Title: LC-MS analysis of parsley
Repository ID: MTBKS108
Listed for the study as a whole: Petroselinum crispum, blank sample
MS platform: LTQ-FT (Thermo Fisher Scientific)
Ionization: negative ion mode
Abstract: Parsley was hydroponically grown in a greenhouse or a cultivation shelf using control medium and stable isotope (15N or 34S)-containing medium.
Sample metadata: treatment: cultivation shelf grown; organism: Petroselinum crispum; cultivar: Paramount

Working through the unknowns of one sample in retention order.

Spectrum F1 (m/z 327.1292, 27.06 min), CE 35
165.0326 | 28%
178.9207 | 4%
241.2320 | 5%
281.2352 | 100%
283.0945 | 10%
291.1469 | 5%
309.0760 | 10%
Tentative composition C12H23O10-. Another ion of the same compound would help confirm this. Some main peaks are unassigned, so the spectrum may be mixed.

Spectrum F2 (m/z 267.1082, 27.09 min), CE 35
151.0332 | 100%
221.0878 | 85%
Tentative composition C10H19O8-. A better scan would help confirm this. Some main peaks are unassigned, so the spectrum may be mixed.

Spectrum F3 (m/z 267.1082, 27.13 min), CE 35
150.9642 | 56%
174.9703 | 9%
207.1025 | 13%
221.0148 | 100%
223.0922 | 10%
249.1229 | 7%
Tentative composition C10H19O8-. A better scan would help confirm this. Some main peaks are unassigned, so the spectrum may be mixed.

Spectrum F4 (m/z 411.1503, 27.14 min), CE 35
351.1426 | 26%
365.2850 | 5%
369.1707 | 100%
Tentative composition C16H27O12-. A better scan would help confirm this. Some main peaks are unassigned, so the spectrum may be mixed.

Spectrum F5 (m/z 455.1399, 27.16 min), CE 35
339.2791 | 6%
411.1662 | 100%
Candidate ion formulas, none certain: C28H21F2N2S-, score 0.44.

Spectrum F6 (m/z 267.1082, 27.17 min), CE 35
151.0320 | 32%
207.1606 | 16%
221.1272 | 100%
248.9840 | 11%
Tentative composition C10H19O8-. A better scan would help confirm this. Some main peaks are unassigned, so the spectrum may be mixed.

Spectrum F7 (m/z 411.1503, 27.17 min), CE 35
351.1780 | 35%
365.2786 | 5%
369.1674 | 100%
Tentative composition C16H27O12-. A better scan would help confirm this. Some main peaks are unassigned, so the spectrum may be mixed.

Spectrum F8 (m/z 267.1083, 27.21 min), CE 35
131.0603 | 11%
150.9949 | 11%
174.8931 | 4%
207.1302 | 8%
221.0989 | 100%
Tentative composition C10H19O8-. A better scan would help confirm this.

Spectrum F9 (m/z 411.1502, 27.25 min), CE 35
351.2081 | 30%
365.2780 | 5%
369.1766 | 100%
Tentative composition C16H27O12-. A better scan would help confirm this. Some main peaks are unassigned, so the spectrum may be mixed.

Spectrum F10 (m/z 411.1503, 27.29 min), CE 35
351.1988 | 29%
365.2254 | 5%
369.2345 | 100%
Tentative composition C16H27O12-. A better scan would help confirm this. Some main peaks are unassigned, so the spectrum may be mixed.

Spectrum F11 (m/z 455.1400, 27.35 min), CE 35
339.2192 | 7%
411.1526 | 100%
Candidate ion formulas, none certain: C17H27O14-, score 0.82.

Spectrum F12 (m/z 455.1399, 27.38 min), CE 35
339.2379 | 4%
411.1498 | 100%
Mass differences fit CO2 to 411.1498. Candidate ion formulas, none certain: C17H27O14-, score 0.80.

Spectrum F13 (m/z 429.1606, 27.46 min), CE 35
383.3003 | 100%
Tentative composition C16H29O13-. Another ion of the same compound would help confirm this. Some main peaks are unassigned, so the spectrum may be mixed.

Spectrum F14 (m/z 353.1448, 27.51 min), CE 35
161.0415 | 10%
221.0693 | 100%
Ion formula C14H25O10-; adduct and structure open. A better scan would help confirm this. Some main peaks are unassigned, so the spectrum may be mixed.

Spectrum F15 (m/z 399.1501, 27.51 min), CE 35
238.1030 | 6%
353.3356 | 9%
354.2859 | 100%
Tentative composition C15H27O12-. A better scan would help confirm this. Some main peaks are unassigned, so the spectrum may be mixed.

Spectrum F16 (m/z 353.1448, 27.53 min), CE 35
160.9931 | 9% CH5O9-
221.0663 | 100% C8H13O7-
Tentatively CCCOC1OC(CO)C(O)C(O)C1OC1OCC(O)C(O)C1O or a related isomer (C14H26O10, [M-H]-). A better scan would help confirm this.
Candidates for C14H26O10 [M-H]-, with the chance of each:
  CCCOC1OC(CO)C(O)C(O)C1OC1OCC(O)C(O)C1O: 0.57
  CC(C)OC1OC(COC2OCC(O)(CO)C2O)C(O)C(O)C1O: 0.13
  CCCOC1OC(COC2OCC(O)C(O)C2O)C(O)C(O)C1O: 0.05
  CC(C)OC1OC(COC2OCC(O)C(O)C2O)C(O)C(O)C1O: 0.03
  something else: 0.22

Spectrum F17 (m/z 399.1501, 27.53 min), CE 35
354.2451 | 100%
Tentative composition C15H27O12-. A better scan would help confirm this. Some main peaks are unassigned, so the spectrum may be mixed.

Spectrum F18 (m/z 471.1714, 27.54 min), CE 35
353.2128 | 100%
Tentative composition C18H31O14-. A better scan would help confirm this. Some main peaks are unassigned, so the spectrum may be mixed.

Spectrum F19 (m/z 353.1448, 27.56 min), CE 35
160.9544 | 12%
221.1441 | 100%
Tentative composition C14H25O10-. Some main peaks are unassigned, so the spectrum may be mixed.

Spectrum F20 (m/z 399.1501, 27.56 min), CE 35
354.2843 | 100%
Tentative composition C15H27O12-. A better scan would help confirm this. Some main peaks are unassigned, so the spectrum may be mixed.

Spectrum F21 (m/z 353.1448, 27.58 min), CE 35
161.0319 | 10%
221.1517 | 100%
Tentative composition C14H25O10-. A better scan would help confirm this. Some main peaks are unassigned, so the spectrum may be mixed.

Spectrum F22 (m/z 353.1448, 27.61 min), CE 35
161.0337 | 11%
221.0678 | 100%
Ion formula C14H25O10-; adduct and structure open.

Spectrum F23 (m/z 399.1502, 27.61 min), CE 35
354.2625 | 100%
Tentative composition C15H27O12-. A better scan would help confirm this. Some main peaks are unassigned, so the spectrum may be mixed.

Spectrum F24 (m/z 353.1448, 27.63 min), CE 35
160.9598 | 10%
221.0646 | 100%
Tentative composition C14H25O10-. A better scan would help confirm this.

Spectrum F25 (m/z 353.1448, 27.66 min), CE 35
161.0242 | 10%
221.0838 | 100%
Tentative composition C14H25O10-. A better scan would help confirm this.

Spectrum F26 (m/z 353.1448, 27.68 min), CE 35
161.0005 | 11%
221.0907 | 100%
Ion formula C14H25O10-; adduct and structure open. A better scan would help confirm this. Some main peaks are unassigned, so the spectrum may be mixed.

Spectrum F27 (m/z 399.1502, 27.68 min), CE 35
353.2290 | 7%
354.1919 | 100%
Tentative composition C15H27O12-. A better scan would help confirm this. Some main peaks are unassigned, so the spectrum may be mixed.

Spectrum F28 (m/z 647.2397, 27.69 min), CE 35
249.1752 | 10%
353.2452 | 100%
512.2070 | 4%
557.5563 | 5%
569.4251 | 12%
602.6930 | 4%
Candidate ion formulas, none certain: C38H35N2O8-, score 0.17.

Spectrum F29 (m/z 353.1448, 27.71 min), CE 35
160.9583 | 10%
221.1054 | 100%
Tentative composition C14H25O10-. A better scan would help confirm this. Some main peaks are unassigned, so the spectrum may be mixed.

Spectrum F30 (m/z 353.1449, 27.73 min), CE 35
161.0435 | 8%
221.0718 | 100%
Tentative composition C14H25O10-. A better scan would help confirm this. Some main peaks are unassigned, so the spectrum may be mixed.

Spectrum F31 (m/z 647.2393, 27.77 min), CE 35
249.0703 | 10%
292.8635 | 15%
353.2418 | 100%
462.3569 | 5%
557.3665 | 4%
Candidate ion formulas, none certain: C38H35N2O8-, score 0.21.

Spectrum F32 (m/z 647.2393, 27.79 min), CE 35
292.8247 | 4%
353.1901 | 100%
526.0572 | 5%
Candidate ion formulas, none certain: C29H45O12P2-, score 0.36.

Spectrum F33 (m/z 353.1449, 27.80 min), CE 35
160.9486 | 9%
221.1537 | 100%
Tentative composition C14H25O10-. A better scan would help confirm this. Some main peaks are unassigned, so the spectrum may be mixed.

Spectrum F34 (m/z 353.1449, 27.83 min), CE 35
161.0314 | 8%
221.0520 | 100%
Tentative composition C14H25O10-. A better scan would help confirm this.
